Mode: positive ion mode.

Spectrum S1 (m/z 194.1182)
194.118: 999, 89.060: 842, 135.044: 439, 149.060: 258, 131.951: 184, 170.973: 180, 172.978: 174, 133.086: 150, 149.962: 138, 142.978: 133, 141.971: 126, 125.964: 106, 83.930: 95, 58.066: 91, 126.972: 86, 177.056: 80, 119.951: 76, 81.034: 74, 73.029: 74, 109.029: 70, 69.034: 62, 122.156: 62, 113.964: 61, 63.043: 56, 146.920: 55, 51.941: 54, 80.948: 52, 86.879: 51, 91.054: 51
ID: Ion C11H16NO2+, likely [M+H]+ of C11H15NO2; structure open. A better scan would help confirm this. (p = 0.88). RT = 118 s.
Peak formulas, by exact mass: 58.066 = C3H8N+ loss of C8H8O2 | 69.034 = C4H5O+ loss of C7H11NO | 73.029 = C3H5O2+ loss of C8H11N | 81.034 = C5H5O+ loss of C6H11NO | 91.054 = C7H7+ loss of C4H9NO2 | 109.029 = C6H5O2+ loss of C5H11N | 135.044 = C8H7O2+ loss of C3H9N | 149.060 = C9H9O2+ loss of C2H7N | 194.118 = precursor

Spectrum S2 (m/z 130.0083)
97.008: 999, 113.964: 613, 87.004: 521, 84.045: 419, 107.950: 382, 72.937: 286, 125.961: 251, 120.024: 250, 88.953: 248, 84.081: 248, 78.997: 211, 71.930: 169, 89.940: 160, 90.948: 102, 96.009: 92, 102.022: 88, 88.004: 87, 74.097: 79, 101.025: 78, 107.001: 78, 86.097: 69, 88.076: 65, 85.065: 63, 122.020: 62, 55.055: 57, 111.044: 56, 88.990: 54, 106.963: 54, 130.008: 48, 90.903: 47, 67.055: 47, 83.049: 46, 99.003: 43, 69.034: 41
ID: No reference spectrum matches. Formula: undetermined. RT = 119 s

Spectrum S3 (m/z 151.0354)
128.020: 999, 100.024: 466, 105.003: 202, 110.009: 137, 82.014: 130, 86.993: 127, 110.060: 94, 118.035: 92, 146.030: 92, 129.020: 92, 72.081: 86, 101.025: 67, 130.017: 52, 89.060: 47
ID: Reads as magnesium adduct ion (MgC5H7N2O2+). (p = 0.79). RT = 122 s

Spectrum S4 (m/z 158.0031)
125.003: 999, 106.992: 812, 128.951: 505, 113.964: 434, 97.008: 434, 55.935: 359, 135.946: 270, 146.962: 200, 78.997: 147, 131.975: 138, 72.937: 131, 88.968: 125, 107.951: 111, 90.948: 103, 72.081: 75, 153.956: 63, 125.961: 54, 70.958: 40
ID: Reads as iron adduct ion (FeC5H10O2+). A better scan would help confirm this. (p = 0.95). RT = 125 s

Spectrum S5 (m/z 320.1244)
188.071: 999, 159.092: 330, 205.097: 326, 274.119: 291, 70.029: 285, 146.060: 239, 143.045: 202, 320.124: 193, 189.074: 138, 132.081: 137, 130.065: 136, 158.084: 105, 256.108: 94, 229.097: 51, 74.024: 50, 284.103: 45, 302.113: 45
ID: Tentatively NC(CC(=O)NC(Cc1c[nH]c2ccccc12)C(=O)O)C(=O)O or a related isomer (C15H17N3O5, [M+H]+). Class: Carboxylic acids and derivatives. (p = 0.52). RT = 125 s.
Structure candidates for C15H17N3O5 [M+H]+, most likely first: NC(CC(=O)NC(Cc1c[nH]c2ccccc12)C(=O)O)C(=O)O 40% | aspartyltryptophan, NC(CC(=O)O)C(=O)NC(Cc1c[nH]c2ccccc12)C(=O)O 21% | none of these 39%
Peak formulas, by exact mass: 70.029 = C3H4NO+ | 74.024 = C2H4NO2+ | 130.065 = C9H8N+ loss of C6H10N2O5 | 132.081 = C9H10N+ loss of C6H8N2O5 | 143.045 = C5H7N2O3+ loss of C10H11NO2 | 146.060 = C9H8NO+ loss of C6H10N2O4 | 158.084 = C10H10N2+• | 159.092 = C10H11N2+ loss of C5H7NO5 | 188.071 = C11H10NO2+ loss of C4H8N2O3 | 205.097 = C11H13N2O2+ loss of C4H5NO3 | 229.097 = C13H13N2O2+ loss of C2H5NO3 | 256.108 = C14H14N3O2+ loss of CH2O2 + H2O | 274.119 = C14H16N3O3+ loss of CH2O2 | 284.103 = C15H14N3O3+ loss of 2 H2O | 302.113 = C15H16N3O4+ loss of H2O | 320.124 = precursor

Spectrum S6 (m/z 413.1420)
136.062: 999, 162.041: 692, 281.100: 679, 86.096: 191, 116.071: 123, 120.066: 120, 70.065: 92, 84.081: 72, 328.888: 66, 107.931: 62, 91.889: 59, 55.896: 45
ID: Likely N6-Threonylcarbamoyladenosine, CC(O)C(NC(=O)Nc1ncnc2c1ncn2C1OC(CO)C(O)C1O)C(=O)O (C15H20N6O8, [M+H]+). Class: Purine nucleosides. (p = 0.74). RT = 126 s.
Structure candidates for C15H20N6O8 [M+H]+, most likely first: N6-Threonylcarbamoyladenosine, CC(O)C(NC(=O)Nc1ncnc2c1ncn2C1OC(CO)C(O)C1O)C(=O)O 74% | none of these 26%
Peak formulas, by exact mass: 70.065 = C4H8N+ | 84.081 = C5H10N+ | 86.096 = C5H12N+ | 116.071 = C5H10NO2+ | 120.066 = C4H10NO3+ (*NC(C(=O)O)C(C)O) | 136.062 = C5H6N5+ protonated adenine | 162.041 = C6H4N5O+ | 281.100 = C10H13N6O4+ (*n1cnc2c(NC(=O)NC(C(=O)O)C(C)O)ncnc21)

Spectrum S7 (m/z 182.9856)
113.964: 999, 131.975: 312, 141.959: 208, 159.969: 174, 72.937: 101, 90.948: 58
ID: Reads as inorganic or metal-containing ion. (p = 0.80). RT = 127 s

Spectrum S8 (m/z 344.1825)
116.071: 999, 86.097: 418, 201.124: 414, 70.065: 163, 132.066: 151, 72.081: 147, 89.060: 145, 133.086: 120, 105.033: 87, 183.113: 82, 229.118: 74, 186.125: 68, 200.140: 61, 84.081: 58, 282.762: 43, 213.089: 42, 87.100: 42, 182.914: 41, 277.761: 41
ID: Tentatively Asp-Ile-Pro, CCC(C)C(NC(=O)C(N)CC(=O)O)C(=O)N1CCCC1C(=O)O or a related isomer (C15H25N3O6, [M+H]+). Class: Carboxylic acids and derivatives. (p = 0.55). RT = 128 s.
Structure candidates for C15H25N3O6 [M+H]+, most likely first: Asp-Ile-Pro, CCC(C)C(NC(=O)C(N)CC(=O)O)C(=O)N1CCCC1C(=O)O 55% | Asp-Leu-Pro, CC(C)CC(NC(=O)C(N)CC(=O)O)C(=O)N1CCCC1C(=O)O 5% | none of these 40%
Peak formulas, by exact mass: 70.065 = C4H8N+ | 72.081 = C4H10N+ | 84.081 = C5H10N+ | 86.097 = C5H12N+ | 89.060 = C4H9O2+ | 105.033 = C7H5O+ | 116.071 = C5H10NO2+ | 132.066 = C5H10NO3+ | 133.086 = C6H13O3+ | 183.113 = C9H15N2O2+ loss of C6H11NO4 | 186.125 = C8H16N3O2+ loss of C7H10O4 | 200.140 = C9H18N3O2+ loss of C6H8O4 | 201.124 = C9H17N2O3+ loss of C6H9NO3 | 229.118 = C10H17N2O4+ loss of C5H9NO2

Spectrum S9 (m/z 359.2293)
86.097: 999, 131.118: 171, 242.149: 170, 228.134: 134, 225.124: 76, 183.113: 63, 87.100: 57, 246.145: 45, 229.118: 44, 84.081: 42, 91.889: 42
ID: Tentatively Ile-Gln-Val, CCC(C)C(N)C(=O)NC(CCC(N)=O)C(=O)NC(C(=O)O)C(C)C or a related isomer (C16H30N4O5, [M+H]+). Class: Carboxylic acids and derivatives. (p = 0.52). RT = 131 s.
Structure candidates for C16H30N4O5 [M+H]+, most likely first: Ile-Gln-Val, CCC(C)C(N)C(=O)NC(CCC(N)=O)C(=O)NC(C(=O)O)C(C)C 38% | Leu-Gln-Val, CC(C)CC(N)C(=O)NC(CCC(N)=O)C(=O)NC(C(=O)O)C(C)C 11% | none of these 51%
Peak formulas, by exact mass: 84.081 = C5H10N+ | 86.097 = C5H12N+ | 131.118 = C6H15N2O+ | 183.113 = C9H15N2O2+ loss of C7H16N2O3 | 225.124 = C11H17N2O3+ loss of C5H14N2O2 | 228.134 = C10H18N3O3+ loss of C6H13NO2 | 229.118 = C10H17N2O4+ loss of C6H14N2O | 242.149 = C11H20N3O3+ loss of C5H11NO2 | 246.145 = C10H20N3O4+ loss of C6H11NO

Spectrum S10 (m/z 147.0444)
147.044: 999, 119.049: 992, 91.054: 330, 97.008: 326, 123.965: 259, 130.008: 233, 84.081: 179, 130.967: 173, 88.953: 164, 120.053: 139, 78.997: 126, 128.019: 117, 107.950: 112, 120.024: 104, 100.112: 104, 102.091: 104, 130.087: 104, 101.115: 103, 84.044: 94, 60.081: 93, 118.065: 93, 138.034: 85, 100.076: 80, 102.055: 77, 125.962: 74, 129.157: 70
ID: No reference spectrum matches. Formula: undetermined. Losses from the precursor: CO to 119.049. Fragments with one fitting formula: 100.076 C5H10NO+, 91.054 C7H7+, 84.081 C5H10N+, 84.044 C4H6NO+. Possible markers: 91.054 (benzyl or tropylium), 84.081 (lysine or pipecolate immonium). RT = 131 s

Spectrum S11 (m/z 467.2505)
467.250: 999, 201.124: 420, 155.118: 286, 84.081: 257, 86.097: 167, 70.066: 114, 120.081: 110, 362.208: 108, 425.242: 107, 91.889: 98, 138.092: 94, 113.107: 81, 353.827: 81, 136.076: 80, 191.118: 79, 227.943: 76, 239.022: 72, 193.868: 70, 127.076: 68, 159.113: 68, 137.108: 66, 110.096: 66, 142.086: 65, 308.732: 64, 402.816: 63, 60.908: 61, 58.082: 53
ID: Best ion formula, uncertain: C22H35N4O7+. (p = 0.74). RT = 132 s.
Peak formulas, by exact mass: 70.066 = C4H8N+ | 84.081 = C5H10N+ | 86.097 = C5H12N+ | 110.096 = C7H12N+ | 113.107 = C6H13N2+ | 120.081 = C8H10N+ | 127.076 = C7H11O2+ | 136.076 = C8H10NO+ | 137.108 = C8H13N2+ | 138.092 = C8H12NO+ | 142.086 = C7H12NO2+ | 155.118 = C8H15N2O+ | 159.113 = C7H15N2O2+ | 191.118 = C11H15N2O+ | 201.124 = C9H17N2O3+ | 362.208 = C19H28N3O4+ loss of C3H7NO3 | 467.250 = precursor

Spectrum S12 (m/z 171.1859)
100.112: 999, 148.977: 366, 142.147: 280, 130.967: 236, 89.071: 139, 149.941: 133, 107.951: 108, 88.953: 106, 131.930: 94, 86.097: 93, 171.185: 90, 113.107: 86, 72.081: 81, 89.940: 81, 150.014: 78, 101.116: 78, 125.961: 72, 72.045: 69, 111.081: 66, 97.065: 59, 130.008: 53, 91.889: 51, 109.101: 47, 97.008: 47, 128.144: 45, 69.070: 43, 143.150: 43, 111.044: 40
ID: Ion C10H23N2+, likely [M+H]+ of C10H22N2; structure open. A better scan would help confirm this. (p = 0.80). RT = 132 s.
Peak formulas, by exact mass: 69.070 = C5H9+ loss of C5H14N2 | 72.081 = C4H10N+ loss of C6H13N | 86.097 = C5H12N+ loss of C5H11N | 100.112 = C6H14N+ loss of C4H9N | 113.107 = C6H13N2+ loss of C4H10 | 128.144 = C8H18N+ loss of C2H5N | 171.185 = precursor

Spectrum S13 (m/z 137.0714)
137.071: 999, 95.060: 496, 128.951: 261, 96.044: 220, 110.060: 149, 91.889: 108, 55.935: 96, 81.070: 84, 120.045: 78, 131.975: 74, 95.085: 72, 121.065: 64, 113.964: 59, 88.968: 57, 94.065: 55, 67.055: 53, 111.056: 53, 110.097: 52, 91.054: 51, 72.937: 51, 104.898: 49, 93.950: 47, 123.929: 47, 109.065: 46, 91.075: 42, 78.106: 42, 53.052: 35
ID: Best ion formula, uncertain: C7H9N2O+. A better scan would help confirm this. (p = 0.89). RT = 135 s.
Peak formulas, by exact mass: 67.055 = C5H7+ loss of C2H2N2O | 81.070 = C6H9+ loss of CN2O | 94.065 = C6H8N+ loss of HNCO | 95.060 = C5H7N2+ loss of C2H2O | 96.044 = C5H6NO+ loss of C2H3N | 110.060 = C6H8NO+ loss of HCN | 111.056 = C5H7N2O+ loss of C2H2 | 120.045 = C7H6NO+ loss of NH3 | 137.071 = precursor

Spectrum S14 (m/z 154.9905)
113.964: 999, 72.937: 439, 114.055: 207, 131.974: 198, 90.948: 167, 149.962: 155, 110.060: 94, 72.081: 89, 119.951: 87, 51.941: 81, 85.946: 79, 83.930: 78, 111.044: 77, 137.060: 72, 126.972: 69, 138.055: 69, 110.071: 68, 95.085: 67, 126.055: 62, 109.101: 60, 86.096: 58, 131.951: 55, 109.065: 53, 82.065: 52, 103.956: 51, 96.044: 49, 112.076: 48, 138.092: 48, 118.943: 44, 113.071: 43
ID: Reads as iron adduct ion (FeC4H7N2O+). (p = 0.97). RT = 136 s

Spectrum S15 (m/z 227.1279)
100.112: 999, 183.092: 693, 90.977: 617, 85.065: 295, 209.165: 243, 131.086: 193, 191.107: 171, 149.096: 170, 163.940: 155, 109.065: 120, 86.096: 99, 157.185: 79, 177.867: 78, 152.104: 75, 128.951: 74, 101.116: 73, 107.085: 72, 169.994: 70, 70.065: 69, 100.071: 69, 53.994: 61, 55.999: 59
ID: Best ion formula, uncertain: C12H19O4+. Much of the strong signal is not assigned to this ion. RT = 136 s

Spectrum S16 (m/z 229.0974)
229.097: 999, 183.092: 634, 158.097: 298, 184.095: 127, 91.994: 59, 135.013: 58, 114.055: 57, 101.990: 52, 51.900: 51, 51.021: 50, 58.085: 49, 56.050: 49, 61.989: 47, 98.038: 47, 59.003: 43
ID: [M+H]+ of C13H12N2O2; best candidate, uncertain: CC1=NC(C(=O)O)Cc2c1[nH]c1ccccc21. A better scan would help confirm this. (p = 0.51). RT = 138 s.
Structure candidates for C13H12N2O2 [M+H]+, most likely first: CC1=NC(C(=O)O)Cc2c1[nH]c1ccccc21 51% | none of these 49%
Peak formulas, by exact mass: 56.050 = C3H6N+ loss of C10H7NO2 | 114.055 = C5H8NO2+ loss of C8H5N | 158.097 = C11H12N+ loss of C2HNO2 | 183.092 = C12H11N2+ loss of CH2O2 | 229.097 = precursor

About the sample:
Organism: Mus musculus
Mass spectrometer: Q Exactive
Preparation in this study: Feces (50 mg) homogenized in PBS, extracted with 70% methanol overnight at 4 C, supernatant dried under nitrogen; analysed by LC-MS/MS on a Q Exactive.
Treatment: mono-colonized with Bifidobacterium adolescentis
Material: feces
Data set: Mono-Colonized GF Reporter Mice
